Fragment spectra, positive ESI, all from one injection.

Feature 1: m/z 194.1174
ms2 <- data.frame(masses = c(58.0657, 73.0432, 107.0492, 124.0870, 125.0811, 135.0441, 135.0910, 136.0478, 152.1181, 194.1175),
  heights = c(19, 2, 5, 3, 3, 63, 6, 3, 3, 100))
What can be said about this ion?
Tentatively (4-carboxyphenyl)methyl-trimethylazanium, C[N+](C)(C)Cc1ccc(C(=O)O)cc1 (C11H16NO2, [M]+). RT = 707 s.
Peak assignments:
  58.0657 C3H8N+ loss of C8H8O2
  107.0492 C7H7O+ loss of C4H9NO
  135.0441 C8H7O2+ loss of C3H9N
  194.1175 C11H16NO2+ precursor
Chance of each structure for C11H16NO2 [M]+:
  (4-carboxyphenyl)methyl-trimethylazanium, C[N+](C)(C)Cc1ccc(C(=O)O)cc1 0.56
  (3-carboxyphenyl)methyl-trimethylazanium, C[N+](C)(C)Cc1cccc(C(=O)O)c1 0.06
  none of these 0.38

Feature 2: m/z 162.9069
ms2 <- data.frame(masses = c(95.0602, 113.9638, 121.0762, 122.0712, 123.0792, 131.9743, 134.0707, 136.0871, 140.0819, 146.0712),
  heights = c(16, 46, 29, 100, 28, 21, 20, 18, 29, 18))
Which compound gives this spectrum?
Likely inorganic or metal-containing ion. A better scan would help confirm this. RT = 708 s

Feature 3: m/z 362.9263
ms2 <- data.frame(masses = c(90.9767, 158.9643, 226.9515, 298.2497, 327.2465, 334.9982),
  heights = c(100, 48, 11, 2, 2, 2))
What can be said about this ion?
Likely salt cluster ion: C5H5O10Na6+. RT = 708 s

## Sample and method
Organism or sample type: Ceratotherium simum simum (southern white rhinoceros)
Mass spectrometer: Q Exactive
Study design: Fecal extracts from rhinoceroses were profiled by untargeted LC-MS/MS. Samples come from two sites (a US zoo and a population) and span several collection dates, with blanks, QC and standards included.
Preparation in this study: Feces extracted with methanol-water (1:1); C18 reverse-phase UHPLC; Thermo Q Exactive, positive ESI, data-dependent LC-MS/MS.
Sample metadata: sex: female; setting: zoo; extract: methanol-water (1:1); material: feces; method: C18 reverse phase, positive ESI, Q Exactive; health: healthy; latitude and longitude as deposited: 32.88 N, 117.23 W
Title: SD Zoo - Rhino fecal samples 2019
